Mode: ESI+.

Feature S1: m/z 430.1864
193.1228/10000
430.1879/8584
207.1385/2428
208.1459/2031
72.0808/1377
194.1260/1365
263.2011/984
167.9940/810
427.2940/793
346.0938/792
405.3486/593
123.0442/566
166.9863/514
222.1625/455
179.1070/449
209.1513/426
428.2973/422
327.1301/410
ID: Low-mass fragments fit 123.0442 C7H7O2+, 72.0808 C4H10N+. No formula scored well. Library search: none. Retention time: 29.4 min.

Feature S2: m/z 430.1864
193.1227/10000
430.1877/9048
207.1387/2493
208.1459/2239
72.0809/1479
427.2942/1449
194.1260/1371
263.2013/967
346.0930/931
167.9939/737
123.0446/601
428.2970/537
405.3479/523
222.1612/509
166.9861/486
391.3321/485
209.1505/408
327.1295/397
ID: Low-mass fragments fit 123.0446 C7H7O2+, 72.0809 C4H10N+. No formula scored well. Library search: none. Retention time: 29.4 min.

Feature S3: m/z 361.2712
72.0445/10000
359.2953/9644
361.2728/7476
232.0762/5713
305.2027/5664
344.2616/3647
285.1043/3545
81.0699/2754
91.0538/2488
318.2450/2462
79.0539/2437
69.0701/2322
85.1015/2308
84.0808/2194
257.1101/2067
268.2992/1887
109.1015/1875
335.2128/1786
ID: Low-mass fragments fit 109.1015 C8H13+, 91.0538 C7H7+, 85.1015 C6H13+, 84.0808 C5H10N+, 81.0699 C6H9+, 79.0539 C6H7+, 72.0445 C3H6NO+, 69.0701 C5H9+. Possible markers: 91.0538 (benzyl or tropylium), 84.0808 (lysine or pipecolate immonium). No formula scored well. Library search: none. Retention time: 29.5 min.

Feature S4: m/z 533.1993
117.0312/10000 "C6H6NaO+"
375.1975/4319
295.2638/1781 "C19H35O2+"
311.2356/1761 "C20H32NaO+"
180.9933/1203 "C6H6NaO3S+"
376.2007/1187
225.0664/1142
533.1997/1082 "C26H38NaO6S2+ (precursor)"
116.0238/1038 "C6H5NaO+•"
501.3378/863
515.2906/800
389.2487/740
473.3425/698
85.1010/639 "C6H13+"
118.0342/638
373.1554/590
83.0858/578 "C6H11+"
205.1017/578
ID: Ion C26H38NaO6S2+, likely [M+Na]+ of C26H38O6S2; structure open. Estimated probability 0.76. Retention time: 29.5 min.
Chance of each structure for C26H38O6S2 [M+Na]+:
- CCCCCCCCCCCCCC(S(=O)(=O)Oc1ccccc1)S(=O)(=O)Oc1ccccc1 (in silico), p=0.14
- not listed, p=0.86

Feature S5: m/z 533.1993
117.0311/10000 "C6H6NaO+"
375.1971/5552
311.2351/2050 "C20H32NaO+"
295.2633/1854 "C19H35O2+"
180.9933/1447 "C6H6NaO3S+"
307.2270/1421 "C19H31O3+"
116.0231/1373 "C6H5NaO+•"
376.1996/1242
533.2020/1020 "C26H38NaO6S2+ (precursor)"
225.0660/772
312.2397/751
181.1012/696 "C14H13+"
515.2911/609
118.0344/571
223.1123/569
235.2029/567 "C14H28NaO+"
83.0855/482 "C6H11+"
389.2478/418
ID: Ion C26H38NaO6S2+, likely [M+Na]+ of C26H38O6S2; structure open. Estimated probability 0.78. Retention time: 29.6 min.
Chance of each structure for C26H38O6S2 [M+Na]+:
- CCCCCCCCCCCCCC(S(=O)(=O)Oc1ccccc1)S(=O)(=O)Oc1ccccc1 (in silico), p=0.14
- not listed, p=0.86

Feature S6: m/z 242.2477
242.2488/10000 "C15H32NO+ (precursor)"
71.0859/3193 "C5H11+"
223.0502/2448
85.1014/1729 "C6H13+"
72.0884/1183
57.0694/859 "C4H9+"
69.0703/570 "C5H9+"
121.1006/535 "C9H13+"
70.0650/458 "C4H8N+"
88.0762/437 "C4H10NO+"
193.1208/363
145.1010/310
86.1054/306
118.9688/282
185.0965/268
157.0186/250
109.0651/243
143.0862/243
ID: Ion C15H32NO+, likely [M+H]+ of C15H31NO; structure open. Estimated probability 0.81. Retention time: 29.6 min.
Chance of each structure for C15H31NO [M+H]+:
- N-tridecylacetamide, CCCCCCCCCCCCCNC(C)=O, p=0.14
- octapinol, CCCC(CCC)CC1CCN(CCO)CC1, p=0.04
- not listed, p=0.82

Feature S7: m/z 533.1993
117.0312/10000 "C6H6NaO+"
375.1970/5337
307.2273/3354 "C19H31O3+"
311.2348/1895 "C20H32NaO+"
116.0234/1766 "C6H5NaO+•"
180.9936/1272 "C6H6NaO3S+"
376.2008/1259
533.2014/1025 "C26H38NaO6S2+ (precursor)"
295.2639/852 "C19H35O2+"
308.2304/717
118.0344/664
225.0655/607
312.2399/551
293.2485/480 "C19H33O2+"
228.2333/457
235.2039/431 "C14H28NaO+"
83.0855/426 "C6H11+"
515.2908/422
ID: Ion C26H38NaO6S2+, likely [M+Na]+ of C26H38O6S2; structure open. Estimated probability 0.79. Retention time: 29.6 min.
Chance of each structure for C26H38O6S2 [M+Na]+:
- CCCCCCCCCCCCCC(S(=O)(=O)Oc1ccccc1)S(=O)(=O)Oc1ccccc1 (in silico), p=0.14
- not listed, p=0.86

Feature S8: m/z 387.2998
221.1540/10000 "C14H21O2+"
95.0605/6118 "C5H7N2+"
83.0604/1731 "C4H7N2+"
305.2481/1578 "C20H33O2+"
222.1576/1558
68.0493/961 "C4H6N+"
235.1696/813 "C15H23O2+"
360.2900/781 "C23H38NO2+"
387.3012/720 "C24H39N2O2+ (precursor)"
137.0602/419 "C8H9O2+"
96.0638/389
358.2745/356
306.2509/342
97.0765/341
361.2932/257
70.0653/226
ID: Ion C24H39N2O2+, likely [M+H]+ of C24H38N2O2; structure open. Estimated probability 0.76. Retention time: 29.7 min.

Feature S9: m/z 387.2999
221.1540/10000 "C14H21O2+"
95.0604/6973 "C5H7N2+"
83.0605/1788 "C4H7N2+"
305.2479/1635 "C20H33O2+"
222.1574/1451
68.0494/1035 "C4H6N+"
360.2900/803 "C23H38NO2+"
387.3010/699 "C24H39N2O2+ (precursor)"
235.1699/629 "C15H23O2+"
137.0599/497 "C8H9O2+"
96.0638/399
97.0761/379
358.2747/379
306.2515/355
385.2878/214
361.2939/205
ID: Ion C24H39N2O2+, likely [M+H]+ of C24H38N2O2; structure open. Estimated probability 0.76. Retention time: 29.8 min.

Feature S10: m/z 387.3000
221.1540/10000 "C14H21O2+"
95.0604/7075 "C5H7N2+"
83.0604/1904 "C4H7N2+"
305.2482/1433 "C20H33O2+"
222.1575/1393
68.0494/1068 "C4H6N+"
360.2899/868 "C23H38NO2+"
387.3016/770 "C24H39N2O2+ (precursor)"
235.1696/635 "C15H23O2+"
358.2751/414 "C23H36NO2+"
137.0598/381
97.0762/362
306.2516/331
96.0639/306
385.2884/253
70.0653/253
246.1495/220
361.2940/207
ID: Ion C24H39N2O2+, likely [M+H]+ of C24H38N2O2; structure open. Estimated probability 0.76. Retention time: 29.8 min.

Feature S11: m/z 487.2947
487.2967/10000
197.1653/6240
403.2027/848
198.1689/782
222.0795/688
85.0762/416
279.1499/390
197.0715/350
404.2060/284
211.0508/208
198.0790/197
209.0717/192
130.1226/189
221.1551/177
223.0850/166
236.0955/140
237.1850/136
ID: Low-mass fragments fit 85.0762 C4H9N2+. Tentative formulas, best first: C31H39N2O3+ (score 0.38, explains 82%). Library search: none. Retention time: 29.8 min.

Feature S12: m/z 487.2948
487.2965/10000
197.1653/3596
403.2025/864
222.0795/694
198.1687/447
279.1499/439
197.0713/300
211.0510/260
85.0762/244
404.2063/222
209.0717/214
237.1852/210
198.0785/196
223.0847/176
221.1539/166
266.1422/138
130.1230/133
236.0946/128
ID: Tentative formulas, best first: C31H39N2O3+ (score 0.55, explains 83%). If right, neutral C31H38N2O3, [M+H]+. Assuming C31H39N2O3+: main product ions: 403.2025 C25H27N2O3+, 279.1499 C18H19N2O+, 237.1852 C15H25O2+, 221.1539 C14H21O2+, 211.0510 C12H7N2O2+, 209.0717 C13H9N2O+, 197.1653 C11H21N2O+, 197.0713 C12H9N2O+, 85.0762 C4H9N2+. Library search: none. Retention time: 29.8 min.

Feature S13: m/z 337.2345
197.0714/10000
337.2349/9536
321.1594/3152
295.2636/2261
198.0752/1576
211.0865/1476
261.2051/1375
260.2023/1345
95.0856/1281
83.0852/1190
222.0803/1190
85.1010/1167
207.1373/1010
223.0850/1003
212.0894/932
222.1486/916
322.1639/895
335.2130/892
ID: The ion is C18H34NaO4+. This scan alone may not settle the call. Much of the strong signal is not assigned to this ion. Retention time: 29.9 min.

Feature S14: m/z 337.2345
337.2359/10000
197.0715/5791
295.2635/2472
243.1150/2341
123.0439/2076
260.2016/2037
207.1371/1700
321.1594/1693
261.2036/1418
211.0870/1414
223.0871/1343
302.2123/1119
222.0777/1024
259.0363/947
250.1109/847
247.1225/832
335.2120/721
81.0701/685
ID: The ion is C18H34NaO4+. This scan alone may not settle the call. Much of the strong signal is not assigned to this ion. Retention time: 29.9 min.

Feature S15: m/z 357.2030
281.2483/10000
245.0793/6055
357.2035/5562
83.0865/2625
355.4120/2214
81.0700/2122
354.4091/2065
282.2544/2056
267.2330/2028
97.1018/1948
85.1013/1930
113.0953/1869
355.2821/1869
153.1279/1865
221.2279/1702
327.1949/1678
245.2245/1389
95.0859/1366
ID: Ion C20H30NaO4+, likely [M+Na]+ of C20H30O4; structure open. Retention time: 30.2 min.

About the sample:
Sample origin: Pseudomonas aurantiaca
Mass spectrometer: maXis
Preparation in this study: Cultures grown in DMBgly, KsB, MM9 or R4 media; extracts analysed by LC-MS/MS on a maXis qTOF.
Study design: Paired omics dataset of Pseudomonas, Streptomyces and Nocardia strains grown in different media, with medium controls and blanks. Metabolites were profiled by LC-MS for molecular networking.
Medium: KsB
Strain: PB-St2
Project: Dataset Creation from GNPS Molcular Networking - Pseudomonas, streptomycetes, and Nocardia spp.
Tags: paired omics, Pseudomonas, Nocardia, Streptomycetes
